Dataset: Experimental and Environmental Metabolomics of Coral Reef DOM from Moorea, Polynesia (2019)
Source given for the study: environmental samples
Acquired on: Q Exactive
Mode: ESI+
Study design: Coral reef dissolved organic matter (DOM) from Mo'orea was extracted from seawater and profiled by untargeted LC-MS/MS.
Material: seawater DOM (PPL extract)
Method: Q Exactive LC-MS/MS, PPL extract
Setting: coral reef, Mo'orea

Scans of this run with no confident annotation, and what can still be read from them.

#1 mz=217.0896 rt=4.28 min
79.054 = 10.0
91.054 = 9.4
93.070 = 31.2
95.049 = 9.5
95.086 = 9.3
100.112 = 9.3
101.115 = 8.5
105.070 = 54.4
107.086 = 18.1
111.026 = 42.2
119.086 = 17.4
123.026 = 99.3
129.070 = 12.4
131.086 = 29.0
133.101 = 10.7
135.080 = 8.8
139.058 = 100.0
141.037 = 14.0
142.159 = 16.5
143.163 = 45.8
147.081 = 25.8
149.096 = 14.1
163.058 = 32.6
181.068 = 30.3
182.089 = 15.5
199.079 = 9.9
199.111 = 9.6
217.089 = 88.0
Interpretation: Ion formula probably C10H17O3S+. (p = 0.51).
Fragment ions: 79.054: C6H7+; 91.054: C7H7+; 93.070: C7H9+; 95.049: C6H7O+; 95.086: C7H11+; 105.070: C8H9+; 107.086: C8H11+; 111.026: C6H7S+; 119.086: C9H11+ (CH6O3S lost); 123.026: C7H7S+ (C3H10O3 lost); 129.070: C10H9+ (H8O3S lost); 131.086: C10H11+ (H6O3S lost); 139.058: C8H11S+ (C2H6O3 lost); 141.037: C7H9OS+ (C3H8O2 lost); 147.081: C10H11O+ (H6O2S lost); 163.058: C10H11S+ (3 H2O lost); 181.068: C10H13OS+ (2 H2O lost); 199.079: C10H15O2S+ (H2O lost); 217.089: precursor

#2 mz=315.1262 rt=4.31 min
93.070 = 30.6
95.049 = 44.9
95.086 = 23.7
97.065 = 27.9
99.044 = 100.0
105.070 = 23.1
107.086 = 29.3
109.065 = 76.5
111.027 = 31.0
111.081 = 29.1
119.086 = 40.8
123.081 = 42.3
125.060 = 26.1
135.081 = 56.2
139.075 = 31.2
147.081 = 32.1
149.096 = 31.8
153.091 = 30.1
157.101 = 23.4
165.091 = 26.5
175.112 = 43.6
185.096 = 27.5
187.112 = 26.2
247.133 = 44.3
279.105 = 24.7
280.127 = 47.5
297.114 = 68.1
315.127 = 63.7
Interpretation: Ion formula probably C15H23O5S+. (p = 0.84).
Fragment ions: 93.070: C7H9+; 95.049: C6H7O+; 95.086: C7H11+; 97.065: C6H9O+; 99.044: C5H7O2+; 105.070: C8H9+; 107.086: C8H11+; 109.065: C7H9O+; 111.027: C6H7S+; 111.081: C7H11O+; 119.086: C9H11+; 147.081: C10H11O+; 157.101: C12H13+; 175.112: C12H15O+; 185.096: C13H13O+; 187.112: C13H15O+; 247.133: C15H19O3+ (H4O2S lost); 279.105: C15H19O3S+ (2 H2O lost); 315.127: precursor

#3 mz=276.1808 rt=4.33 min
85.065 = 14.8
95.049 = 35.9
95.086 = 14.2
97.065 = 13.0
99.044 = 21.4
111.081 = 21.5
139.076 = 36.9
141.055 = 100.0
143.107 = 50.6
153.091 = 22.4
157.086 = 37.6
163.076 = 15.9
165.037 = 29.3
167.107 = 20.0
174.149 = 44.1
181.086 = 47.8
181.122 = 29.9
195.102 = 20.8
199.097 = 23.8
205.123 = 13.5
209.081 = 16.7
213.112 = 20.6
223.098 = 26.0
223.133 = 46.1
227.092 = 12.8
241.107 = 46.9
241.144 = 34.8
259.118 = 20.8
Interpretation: Ion formula probably C13H26NO5+. (p = 0.57).
Fragment ions: 85.065: C5H9O+; 95.049: C6H7O+; 95.086: C7H11+; 97.065: C6H9O+; 99.044: C5H7O2+; 111.081: C7H11O+; 141.055: C7H9O3+; 143.107: C8H15O2+; 157.086: C8H13O3+; 163.076: C10H11O2+; 167.107: C10H15O2+; 174.149: C9H20NO2+; 181.086: C10H13O3+ (C3H13NO2 lost); 181.122: C11H17O2+ (C2H9NO3 lost); 195.102: C11H15O3+ (C2H11NO2 lost); 199.097: C10H15O4+ (C3H11NO lost); 205.123: C13H17O2+ (H9NO3 lost); 213.112: C11H17O4+ (C2H9NO lost); 223.133: C13H19O3+ (2 H2O + NH3 lost); 241.144: C13H21O4+ (H2O + NH3 lost)

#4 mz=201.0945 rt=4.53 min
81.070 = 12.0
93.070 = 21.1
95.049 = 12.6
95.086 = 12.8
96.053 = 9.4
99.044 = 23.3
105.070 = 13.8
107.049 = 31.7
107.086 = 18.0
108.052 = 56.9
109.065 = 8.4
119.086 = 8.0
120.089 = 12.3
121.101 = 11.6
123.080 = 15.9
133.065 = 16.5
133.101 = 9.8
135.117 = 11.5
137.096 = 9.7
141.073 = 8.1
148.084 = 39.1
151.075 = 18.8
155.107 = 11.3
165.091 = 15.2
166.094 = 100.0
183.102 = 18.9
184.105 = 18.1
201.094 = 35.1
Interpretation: Composition C10H17O2S+; not identified further. Possibly formed in the source. (p = 0.98).
Fragment ions: 81.070: C6H9+; 93.070: C7H9+; 95.049: C6H7O+; 95.086: C7H11+; 99.044: C5H7O2+; 105.070: C8H9+ (C2H8O2S lost); 107.049: C7H7O+ (C3H10OS lost); 107.086: C8H11+ (C2H6O2S lost); 109.065: C7H9O+ (C3H8OS lost); 119.086: C9H11+ (CH6O2S lost); 133.065: C9H9O+ (CH8OS lost); 135.117: C10H15+ (H2O2S lost); 137.096: C9H13O+ (CH4OS lost); 141.073: C8H13S+ (C2H4O2 lost); 151.075: C9H11O2+ (CH6S lost); 155.107: C9H15O2+ (CH2S lost); 201.094: precursor

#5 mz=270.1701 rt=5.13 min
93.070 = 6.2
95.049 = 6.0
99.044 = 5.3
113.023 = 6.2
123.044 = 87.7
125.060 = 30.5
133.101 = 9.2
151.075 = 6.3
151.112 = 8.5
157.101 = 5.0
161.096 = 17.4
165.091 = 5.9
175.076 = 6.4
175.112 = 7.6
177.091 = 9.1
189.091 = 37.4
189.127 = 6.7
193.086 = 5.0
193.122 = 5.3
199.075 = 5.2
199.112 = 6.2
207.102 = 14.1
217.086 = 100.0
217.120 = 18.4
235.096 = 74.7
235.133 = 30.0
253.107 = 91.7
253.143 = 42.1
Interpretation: Likely formula C14H20O4 ([M+NH4]+, ion C14H24NO4+). Some main peaks are unassigned, so the spectrum may be mixed.

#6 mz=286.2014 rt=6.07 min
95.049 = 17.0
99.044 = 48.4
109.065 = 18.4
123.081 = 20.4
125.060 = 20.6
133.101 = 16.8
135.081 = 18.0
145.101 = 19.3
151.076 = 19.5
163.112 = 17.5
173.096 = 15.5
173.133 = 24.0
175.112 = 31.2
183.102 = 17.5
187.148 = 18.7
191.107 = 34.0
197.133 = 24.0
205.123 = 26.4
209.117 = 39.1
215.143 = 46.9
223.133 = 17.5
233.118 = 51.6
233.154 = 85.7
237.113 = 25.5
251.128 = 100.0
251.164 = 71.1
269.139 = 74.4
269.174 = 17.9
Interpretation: Likely formula C15H24O4 ([M+NH4]+, ion C15H28NO4+). (p = 0.98).
Fragment ions: 95.049: C6H7O+; 99.044: C5H7O2+; 109.065: C7H9O+; 145.101: C11H13+; 151.076: C9H11O2+; 173.096: C12H13O+; 173.133: C13H17+; 175.112: C12H15O+; 183.102: C10H15O3+; 187.148: C14H19+ (CH9NO4 lost); 191.107: C12H15O2+ (C3H13NO2 lost); 197.133: C15H17+ (H11NO4 lost); 205.123: C13H17O2+ (C2H11NO2 lost); 209.117: C12H17O3+ (C3H11NO lost); 215.143: C15H19O+ (H9NO3 lost); 223.133: C13H19O3+ (C2H9NO lost); 233.154: C15H21O2+ (2 H2O + NH3 lost); 251.164: C15H23O3+ (H2O + NH3 lost); 269.174: C15H25O4+ (NH3 lost)

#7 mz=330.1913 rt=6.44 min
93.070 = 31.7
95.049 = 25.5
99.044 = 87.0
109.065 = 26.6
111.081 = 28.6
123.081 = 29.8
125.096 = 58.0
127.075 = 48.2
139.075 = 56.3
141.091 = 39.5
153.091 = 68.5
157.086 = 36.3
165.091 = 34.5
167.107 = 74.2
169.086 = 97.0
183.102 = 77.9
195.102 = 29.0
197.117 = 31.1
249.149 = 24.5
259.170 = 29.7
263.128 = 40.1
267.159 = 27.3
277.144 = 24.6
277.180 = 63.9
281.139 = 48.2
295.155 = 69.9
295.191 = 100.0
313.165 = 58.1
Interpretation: Likely formula C16H24O6 ([M+NH4]+, ion C16H28NO6+). (p = 0.98).
Fragment ions: 93.070: C7H9+; 95.049: C6H7O+; 99.044: C5H7O2+; 109.065: C7H9O+; 111.081: C7H11O+; 125.096: C8H13O+; 127.075: C7H11O2+; 141.091: C8H13O2+; 157.086: C8H13O3+; 167.107: C10H15O2+; 169.086: C9H13O3+; 183.102: C10H15O3+; 195.102: C11H15O3+; 197.117: C11H17O3+; 249.149: C15H21O3+ (CH7NO3 lost); 263.128: C15H19O4+ (CH9NO2 lost); 267.159: C15H23O4+ (CH5NO2 lost); 277.144: C16H21O4+ (2 H2O + NH3 lost); 281.139: C15H21O5+ (CH7NO lost); 295.155: C16H23O5+ (H2O + NH3 lost); 313.165: C16H25O6+ (NH3 lost)

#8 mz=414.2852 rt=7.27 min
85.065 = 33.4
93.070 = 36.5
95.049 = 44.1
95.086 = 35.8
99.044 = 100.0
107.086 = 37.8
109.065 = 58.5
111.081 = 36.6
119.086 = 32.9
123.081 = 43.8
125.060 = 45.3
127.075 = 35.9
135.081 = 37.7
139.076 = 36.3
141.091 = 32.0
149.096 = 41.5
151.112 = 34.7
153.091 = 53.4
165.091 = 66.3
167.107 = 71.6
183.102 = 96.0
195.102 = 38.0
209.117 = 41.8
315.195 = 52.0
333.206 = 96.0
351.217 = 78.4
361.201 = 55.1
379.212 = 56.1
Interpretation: Likely formula C22H36O6 ([M+NH4]+, ion C22H40NO6+). (p = 0.89).
Fragment ions: 85.065: C5H9O+; 93.070: C7H9+; 95.049: C6H7O+; 95.086: C7H11+; 99.044: C5H7O2+; 107.086: C8H11+; 109.065: C7H9O+; 111.081: C7H11O+; 119.086: C9H11+; 127.075: C7H11O2+; 141.091: C8H13O2+; 151.112: C10H15O+; 167.107: C10H15O2+; 183.102: C10H15O3+; 195.102: C11H15O3+; 209.117: C12H17O3+; 315.195: C20H27O3+ (C2H13NO3 lost); 333.206: C20H29O4+ (C2H11NO2 lost); 351.217: C20H31O5+ (C2H9NO lost)

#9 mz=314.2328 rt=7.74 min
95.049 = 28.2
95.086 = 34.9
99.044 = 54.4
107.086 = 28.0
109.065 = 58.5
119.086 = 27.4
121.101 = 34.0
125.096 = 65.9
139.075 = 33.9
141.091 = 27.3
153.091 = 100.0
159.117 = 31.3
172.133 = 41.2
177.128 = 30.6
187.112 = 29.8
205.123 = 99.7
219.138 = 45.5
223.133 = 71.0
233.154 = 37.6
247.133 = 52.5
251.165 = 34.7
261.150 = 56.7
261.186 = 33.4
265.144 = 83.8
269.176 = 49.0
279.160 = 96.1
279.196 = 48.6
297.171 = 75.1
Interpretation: Composition C17H32NO4+; not identified further. A better scan would help confirm this. (p = 0.96).
Fragment ions: 95.049: C6H7O+; 95.086: C7H11+; 99.044: C5H7O2+; 107.086: C8H11+; 109.065: C7H9O+; 119.086: C9H11+; 125.096: C8H13O+; 141.091: C8H13O2+; 159.117: C12H15+; 172.133: C9H18NO2+; 219.138: C14H19O2+ (C3H13NO2 lost); 233.154: C15H21O2+ (C2H11NO2 lost); 251.165: C15H23O3+ (C2H9NO lost); 261.186: C17H25O2+ (2 H2O + NH3 lost); 269.176: C15H25O4+ (C2H7N lost); 279.196: C17H27O3+ (H2O + NH3 lost)

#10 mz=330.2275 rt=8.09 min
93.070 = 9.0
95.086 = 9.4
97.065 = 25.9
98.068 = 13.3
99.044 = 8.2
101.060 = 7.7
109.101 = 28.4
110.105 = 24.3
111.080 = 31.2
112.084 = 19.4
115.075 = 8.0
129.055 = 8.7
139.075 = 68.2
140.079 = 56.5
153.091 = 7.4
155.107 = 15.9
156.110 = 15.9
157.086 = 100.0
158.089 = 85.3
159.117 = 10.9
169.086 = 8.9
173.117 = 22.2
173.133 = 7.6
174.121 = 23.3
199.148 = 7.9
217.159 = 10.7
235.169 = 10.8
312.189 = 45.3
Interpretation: Ion formula probably C17H32NO5+. (p = 0.85).
Fragment ions: 93.070: C7H9+; 95.086: C7H11+; 97.065: C6H9O+; 99.044: C5H7O2+; 101.060: C5H9O2+; 109.101: C8H13+; 111.080: C7H11O+; 115.075: C6H11O2+; 129.055: C6H9O3+; 155.107: C9H15O2+; 157.086: C8H13O3+; 159.117: C12H15+; 169.086: C9H13O3+; 173.117: C9H17O3+; 173.133: C13H17+; 199.148: C15H19+; 217.159: C15H21O+; 235.169: C15H23O2+ (C2H9NO3 lost)

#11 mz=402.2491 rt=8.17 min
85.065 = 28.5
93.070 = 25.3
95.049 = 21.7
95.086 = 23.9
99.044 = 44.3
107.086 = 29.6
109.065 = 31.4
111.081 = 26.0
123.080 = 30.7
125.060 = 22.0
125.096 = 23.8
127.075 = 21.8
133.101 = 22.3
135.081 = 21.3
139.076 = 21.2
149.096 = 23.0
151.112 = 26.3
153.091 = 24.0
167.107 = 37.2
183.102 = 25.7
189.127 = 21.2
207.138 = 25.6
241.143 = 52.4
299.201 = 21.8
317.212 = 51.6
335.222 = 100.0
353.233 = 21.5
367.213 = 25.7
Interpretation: Likely formula C20H32O7 ([M+NH4]+, ion C20H36NO7+). (p = 0.72).
Fragment ions: 85.065: C5H9O+; 93.070: C7H9+; 95.049: C6H7O+; 95.086: C7H11+; 99.044: C5H7O2+; 107.086: C8H11+; 109.065: C7H9O+; 111.081: C7H11O+; 125.096: C8H13O+; 127.075: C7H11O2+; 151.112: C10H15O+; 167.107: C10H15O2+; 183.102: C10H15O3+; 189.127: C13H17O+; 207.138: C13H19O2+; 241.143: C13H21O4+; 367.213: C20H31O6+ (H2O + NH3 lost)

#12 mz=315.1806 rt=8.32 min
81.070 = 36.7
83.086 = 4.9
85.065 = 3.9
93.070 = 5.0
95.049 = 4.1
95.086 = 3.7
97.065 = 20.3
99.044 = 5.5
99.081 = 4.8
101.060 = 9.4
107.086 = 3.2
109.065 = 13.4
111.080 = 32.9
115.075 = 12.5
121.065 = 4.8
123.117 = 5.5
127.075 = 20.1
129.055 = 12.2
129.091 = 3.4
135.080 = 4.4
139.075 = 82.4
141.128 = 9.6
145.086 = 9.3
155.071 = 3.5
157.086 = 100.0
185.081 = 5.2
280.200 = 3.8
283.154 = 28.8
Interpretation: Likely formula C16H26O6 ([M+H]+, ion C16H27O6+). (p = 0.83).
Fragment ions: 81.070: C6H9+; 83.086: C6H11+; 93.070: C7H9+; 95.049: C6H7O+; 97.065: C6H9O+; 99.044: C5H7O2+; 99.081: C6H11O+; 101.060: C5H9O2+; 109.065: C7H9O+; 111.080: C7H11O+; 115.075: C6H11O2+; 121.065: C8H9O+; 123.117: C9H15+; 127.075: C7H11O2+; 129.055: C6H9O3+; 141.128: C9H17O+; 145.086: C7H13O3+; 157.086: C8H13O3+; 185.081: C9H13O4+; 283.154: C15H23O5+ (CH4O lost)

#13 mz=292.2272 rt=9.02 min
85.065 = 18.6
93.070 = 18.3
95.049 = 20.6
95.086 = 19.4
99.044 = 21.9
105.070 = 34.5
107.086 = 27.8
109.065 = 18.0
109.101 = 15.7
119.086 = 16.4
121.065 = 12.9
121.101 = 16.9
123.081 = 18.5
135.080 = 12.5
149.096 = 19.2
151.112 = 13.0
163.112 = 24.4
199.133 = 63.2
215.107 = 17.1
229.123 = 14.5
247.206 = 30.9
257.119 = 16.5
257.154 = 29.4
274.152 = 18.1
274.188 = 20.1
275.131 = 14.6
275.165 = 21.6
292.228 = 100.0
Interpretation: Composition C18H30NO2+; not identified further. (p = 0.99).
Fragment ions: 85.065: C5H9O+; 93.070: C7H9+; 95.049: C6H7O+; 95.086: C7H11+; 99.044: C5H7O2+; 105.070: C8H9+; 107.086: C8H11+; 109.065: C7H9O+; 109.101: C8H13+; 119.086: C9H11+; 121.065: C8H9O+; 151.112: C10H15O+; 163.112: C11H15O+; 247.206: C17H27O+ (CH3NO lost); 292.228: precursor

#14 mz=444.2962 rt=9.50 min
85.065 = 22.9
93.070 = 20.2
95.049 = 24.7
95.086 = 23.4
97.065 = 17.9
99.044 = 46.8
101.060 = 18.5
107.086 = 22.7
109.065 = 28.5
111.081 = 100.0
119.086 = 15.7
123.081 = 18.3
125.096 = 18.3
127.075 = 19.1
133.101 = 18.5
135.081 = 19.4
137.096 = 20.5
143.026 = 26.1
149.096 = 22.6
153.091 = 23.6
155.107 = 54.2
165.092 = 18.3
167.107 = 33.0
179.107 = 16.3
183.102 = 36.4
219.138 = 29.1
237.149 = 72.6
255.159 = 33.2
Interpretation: Likely formula C23H38O7 ([M+NH4]+, ion C23H42NO7+). (p = 0.82).
Fragment ions: 85.065: C5H9O+; 93.070: C7H9+; 95.049: C6H7O+; 95.086: C7H11+; 97.065: C6H9O+; 99.044: C5H7O2+; 101.060: C5H9O2+; 107.086: C8H11+; 109.065: C7H9O+; 111.081: C7H11O+; 119.086: C9H11+; 125.096: C8H13O+; 127.075: C7H11O2+; 137.096: C9H13O+; 155.107: C9H15O2+; 167.107: C10H15O2+; 179.107: C11H15O2+; 183.102: C10H15O3+; 219.138: C14H19O2+; 237.149: C14H21O3+; 255.159: C14H23O4+

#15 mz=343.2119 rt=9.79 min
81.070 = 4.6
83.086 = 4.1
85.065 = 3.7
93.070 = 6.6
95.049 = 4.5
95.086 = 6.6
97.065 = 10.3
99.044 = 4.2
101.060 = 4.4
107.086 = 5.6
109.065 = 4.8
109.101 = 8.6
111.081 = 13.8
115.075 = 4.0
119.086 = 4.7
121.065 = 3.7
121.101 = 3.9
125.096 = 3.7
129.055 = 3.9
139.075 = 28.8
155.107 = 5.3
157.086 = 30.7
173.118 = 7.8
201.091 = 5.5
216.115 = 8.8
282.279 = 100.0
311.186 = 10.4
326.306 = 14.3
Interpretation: Likely formula C18H30O6 ([M+H]+, ion C18H31O6+).
